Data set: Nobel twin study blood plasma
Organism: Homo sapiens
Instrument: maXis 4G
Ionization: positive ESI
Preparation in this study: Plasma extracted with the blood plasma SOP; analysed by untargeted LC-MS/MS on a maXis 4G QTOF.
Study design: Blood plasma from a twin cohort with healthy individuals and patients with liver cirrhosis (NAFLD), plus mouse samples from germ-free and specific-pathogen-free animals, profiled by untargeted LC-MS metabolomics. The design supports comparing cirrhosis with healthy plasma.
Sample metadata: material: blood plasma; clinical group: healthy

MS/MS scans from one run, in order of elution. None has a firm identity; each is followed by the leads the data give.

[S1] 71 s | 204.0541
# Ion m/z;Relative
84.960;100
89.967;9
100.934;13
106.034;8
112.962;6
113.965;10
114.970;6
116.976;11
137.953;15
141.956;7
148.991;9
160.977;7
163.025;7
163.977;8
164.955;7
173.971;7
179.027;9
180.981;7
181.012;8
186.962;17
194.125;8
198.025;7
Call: No confident formula. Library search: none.

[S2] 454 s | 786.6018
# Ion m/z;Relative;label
84.085;7;
152.146;6;
184.073;100;
186.062;6;
230.145;6;
238.996;6;C6H8O8P+
250.124;6;C17H16NO+
254.154;7;C17H20NO+
257.115;7;C9H22O6P+
332.877;7;
334.046;6;
403.021;7;
408.721;9;
448.847;6;
457.173;6;
519.233;6;
522.901;7;
570.706;6;
725.562;7;
740.006;8;
784.578;10;
786.604;40;C44H85NO8P+ precursor
Call: Tentative composition C44H85NO8P+.

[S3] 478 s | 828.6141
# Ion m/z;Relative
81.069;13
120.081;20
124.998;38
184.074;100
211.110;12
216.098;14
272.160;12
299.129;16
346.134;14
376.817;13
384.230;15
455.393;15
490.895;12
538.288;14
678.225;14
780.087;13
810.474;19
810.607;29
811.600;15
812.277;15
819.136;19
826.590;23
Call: No confident formula. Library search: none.

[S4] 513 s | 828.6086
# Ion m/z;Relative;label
84.084;5;
86.096;8;C5H12N+
127.051;4;
184.073;100;
185.076;16;
196.108;5;
202.038;4;
216.100;4;
220.994;4;
242.831;4;
270.060;5;
273.956;5;
366.064;4;
451.201;4;
535.083;4;
757.462;4;
808.591;8;
809.594;8;
810.597;18;C46H85NO8P+ loss of H2O
811.601;23;
812.616;6;
828.608;8;C46H87NO9P+ precursor
Call: Tentatively the lipid PC 38:3;O (C46H86NO9P, [M+H]+). A better scan would help confirm this.

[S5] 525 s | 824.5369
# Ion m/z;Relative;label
86.098;7;
104.106;4;
124.993;6;
184.073;100;
193.121;5;C12H17O2+
201.072;5;
213.118;4;
235.004;5;
240.109;4;
250.040;6;
303.189;4;
312.354;5;
379.220;5;
493.751;4;
510.915;4;
671.334;5;
671.930;4;
778.035;4;
808.585;13;
810.595;11;
822.577;5;
824.535;9;C43H80NNaO10P+ precursor
Call: Tentative composition C43H80NNaO10P+. This ion alone may not settle the call.

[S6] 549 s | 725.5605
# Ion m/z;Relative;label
86.096;7;C5H12N+
125.000;11;C2H6O4P+
184.073;100;
185.078;5;
247.132;1;
361.278;1;
387.745;1;
405.232;1;
465.265;1;
542.498;3;
543.510;1;
547.537;1;
666.494;2;
667.490;2;
700.177;1;
711.604;1;
725.552;4;C41H78N2O6P+ precursor
Call: Probably SM 36:4;O2, C41H77N2O6P, as [M+H]+.

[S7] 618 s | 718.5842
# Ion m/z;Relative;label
86.096;6;C5H12N+
121.026;6;
124.999;19;C2H6O4P+
165.050;8;
184.072;100;
184.900;6;
185.075;11;
209.003;6;
218.995;9;
255.123;5;
271.119;5;
309.298;7;
345.765;5;
356.941;6;
368.792;6;
471.845;6;
497.248;6;
551.240;6;
573.842;6;
619.197;8;
715.568;8;
716.631;7;
Call: Tentatively the lipid SM 34:2;O2 (C39H77N2O6P, [M+NH4]+).

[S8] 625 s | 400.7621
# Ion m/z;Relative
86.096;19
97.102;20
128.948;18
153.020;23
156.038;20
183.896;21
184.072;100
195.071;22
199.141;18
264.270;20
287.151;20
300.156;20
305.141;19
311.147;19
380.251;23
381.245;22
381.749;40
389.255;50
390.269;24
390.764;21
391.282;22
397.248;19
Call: No confident formula. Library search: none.
